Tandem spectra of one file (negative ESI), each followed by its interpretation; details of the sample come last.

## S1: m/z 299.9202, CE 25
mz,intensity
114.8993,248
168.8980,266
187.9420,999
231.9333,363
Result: Reads as inorganic or metal-containing ion. (p = 0.65). Observed at 327 s.

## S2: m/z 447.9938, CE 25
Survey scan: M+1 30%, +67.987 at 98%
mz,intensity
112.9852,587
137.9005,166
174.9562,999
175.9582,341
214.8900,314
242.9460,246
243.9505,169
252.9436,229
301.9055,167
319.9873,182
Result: Reads as inorganic or metal-containing ion. (p = 0.80). Observed at 282 s.

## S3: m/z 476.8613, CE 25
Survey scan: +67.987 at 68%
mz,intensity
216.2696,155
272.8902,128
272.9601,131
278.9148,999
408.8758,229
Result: Reads as inorganic or metal-containing ion. (p = 0.80). Observed at 327 s.

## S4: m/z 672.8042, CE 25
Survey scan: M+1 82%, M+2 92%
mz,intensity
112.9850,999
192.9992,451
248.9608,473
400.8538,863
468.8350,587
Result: Reads as inorganic or metal-containing ion. (p = 0.80). Observed at 315 s.

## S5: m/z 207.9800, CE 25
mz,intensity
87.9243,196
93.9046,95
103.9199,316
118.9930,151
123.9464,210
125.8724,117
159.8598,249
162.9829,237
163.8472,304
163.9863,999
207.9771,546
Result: Reads as inorganic or metal-containing ion. (p = 0.80). Observed at 287 s.

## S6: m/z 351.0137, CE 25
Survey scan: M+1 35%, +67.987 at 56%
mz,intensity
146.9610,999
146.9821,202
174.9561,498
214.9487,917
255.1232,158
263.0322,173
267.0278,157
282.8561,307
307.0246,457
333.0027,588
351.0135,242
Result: Losses from the precursor: H2O to 333.0027, CO2 to 307.0246. No formula scored well. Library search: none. Observed at 328 s.

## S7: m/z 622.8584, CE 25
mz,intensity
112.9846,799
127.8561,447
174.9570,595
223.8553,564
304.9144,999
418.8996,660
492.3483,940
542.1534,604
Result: Reads as inorganic or metal-containing ion. (p = 0.65). Observed at 299 s.

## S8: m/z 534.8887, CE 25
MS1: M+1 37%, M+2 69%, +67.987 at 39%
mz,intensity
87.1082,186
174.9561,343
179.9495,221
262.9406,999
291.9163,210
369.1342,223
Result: Reads as inorganic or metal-containing ion. (p = 0.65). Observed at 284 s.

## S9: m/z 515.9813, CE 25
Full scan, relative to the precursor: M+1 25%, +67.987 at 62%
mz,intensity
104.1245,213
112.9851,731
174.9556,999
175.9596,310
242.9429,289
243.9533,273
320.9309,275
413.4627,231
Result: Reads as inorganic or metal-containing ion. (p = 0.80). Observed at 307 s.

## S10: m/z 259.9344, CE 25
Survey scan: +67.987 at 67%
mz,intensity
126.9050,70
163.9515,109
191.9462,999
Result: Reads as inorganic or metal-containing ion. (p = 0.80). Observed at 267 s.

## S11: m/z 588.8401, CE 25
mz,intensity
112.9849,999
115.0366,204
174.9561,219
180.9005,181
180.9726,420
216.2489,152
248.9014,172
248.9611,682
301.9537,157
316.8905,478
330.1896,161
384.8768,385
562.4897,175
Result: Reads as inorganic or metal-containing ion. (p = 0.80) The spectrum may be mixed. Observed at 305 s.

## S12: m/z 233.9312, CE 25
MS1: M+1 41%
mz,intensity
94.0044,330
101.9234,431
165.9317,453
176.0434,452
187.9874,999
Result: Reads as inorganic or metal-containing ion. (p = 0.65). Observed at 301 s.

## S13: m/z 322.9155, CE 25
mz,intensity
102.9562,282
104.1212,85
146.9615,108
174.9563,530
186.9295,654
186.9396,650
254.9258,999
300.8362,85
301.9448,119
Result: Reads as inorganic or metal-containing ion. (p = 0.80) The spectrum may be mixed. Observed at 342 s.

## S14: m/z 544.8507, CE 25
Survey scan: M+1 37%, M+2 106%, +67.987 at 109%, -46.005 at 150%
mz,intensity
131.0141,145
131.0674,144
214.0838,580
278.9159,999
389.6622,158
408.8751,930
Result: Reads as inorganic or metal-containing ion. (p = 0.80). Observed at 306 s.

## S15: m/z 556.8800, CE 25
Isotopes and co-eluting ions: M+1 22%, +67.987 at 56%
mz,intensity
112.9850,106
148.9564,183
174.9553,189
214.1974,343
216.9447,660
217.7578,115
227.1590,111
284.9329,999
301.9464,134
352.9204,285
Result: Reads as inorganic or metal-containing ion. (p = 0.80). Observed at 336 s.

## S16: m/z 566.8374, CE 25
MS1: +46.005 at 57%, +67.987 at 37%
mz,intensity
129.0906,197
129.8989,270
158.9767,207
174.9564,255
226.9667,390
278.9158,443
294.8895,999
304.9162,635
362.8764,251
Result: Reads as inorganic or metal-containing ion. (p = 0.80). Observed at 297 s.

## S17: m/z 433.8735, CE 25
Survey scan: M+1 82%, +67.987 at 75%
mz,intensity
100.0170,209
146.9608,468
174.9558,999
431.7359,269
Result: Reads as inorganic or metal-containing ion. (p = 0.65). Observed at 292 s.

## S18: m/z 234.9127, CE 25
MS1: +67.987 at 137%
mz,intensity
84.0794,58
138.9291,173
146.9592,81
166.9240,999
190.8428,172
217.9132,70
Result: Reads as inorganic or metal-containing ion. (p = 0.80). Observed at 302 s.

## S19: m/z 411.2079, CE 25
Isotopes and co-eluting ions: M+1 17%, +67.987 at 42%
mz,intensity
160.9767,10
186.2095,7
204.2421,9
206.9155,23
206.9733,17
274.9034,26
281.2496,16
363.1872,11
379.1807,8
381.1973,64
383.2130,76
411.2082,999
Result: Losses from the precursor: CO to 383.2130, CH2O to 381.1973, CH4O to 379.1807. No formula scored well. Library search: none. Observed at 275 s.

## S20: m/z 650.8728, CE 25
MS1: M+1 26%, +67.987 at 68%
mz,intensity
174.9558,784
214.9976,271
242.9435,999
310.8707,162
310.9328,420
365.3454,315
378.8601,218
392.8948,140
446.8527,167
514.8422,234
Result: Reads as inorganic or metal-containing ion. This scan alone may not settle the call. (p = 0.78). Observed at 329 s.

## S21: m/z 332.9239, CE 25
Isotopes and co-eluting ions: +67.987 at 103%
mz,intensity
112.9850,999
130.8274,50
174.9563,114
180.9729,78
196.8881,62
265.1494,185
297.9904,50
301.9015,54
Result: Reads as inorganic or metal-containing ion. This scan alone may not settle the call. (p = 0.78). Observed at 292 s.

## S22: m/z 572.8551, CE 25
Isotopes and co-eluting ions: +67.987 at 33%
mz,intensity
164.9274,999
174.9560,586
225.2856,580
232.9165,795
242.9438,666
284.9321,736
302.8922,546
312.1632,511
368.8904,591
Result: Reads as inorganic or metal-containing ion. (p = 0.65). Observed at 265 s.

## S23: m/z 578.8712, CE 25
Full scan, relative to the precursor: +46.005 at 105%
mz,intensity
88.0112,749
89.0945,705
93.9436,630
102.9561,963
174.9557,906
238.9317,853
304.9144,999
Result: Reads as inorganic or metal-containing ion. (p = 0.65). Observed at 339 s.

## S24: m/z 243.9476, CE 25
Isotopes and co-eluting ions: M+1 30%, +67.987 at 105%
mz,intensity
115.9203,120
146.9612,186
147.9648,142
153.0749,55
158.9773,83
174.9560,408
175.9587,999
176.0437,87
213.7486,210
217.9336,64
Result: Reads as inorganic or metal-containing ion. (p = 0.80). Observed at 291 s.

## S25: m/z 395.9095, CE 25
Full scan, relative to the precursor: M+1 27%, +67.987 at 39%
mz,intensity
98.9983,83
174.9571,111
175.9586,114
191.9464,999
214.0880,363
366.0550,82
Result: Reads as inorganic or metal-containing ion. (p = 0.80). Observed at 343 s.

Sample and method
Species: Homo sapiens
MS platform: ABI Sciex 6600 TripleTOF
Genotype: circLARP2 knockout
Strain: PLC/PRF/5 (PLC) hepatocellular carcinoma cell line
Material: Cultured cells
Run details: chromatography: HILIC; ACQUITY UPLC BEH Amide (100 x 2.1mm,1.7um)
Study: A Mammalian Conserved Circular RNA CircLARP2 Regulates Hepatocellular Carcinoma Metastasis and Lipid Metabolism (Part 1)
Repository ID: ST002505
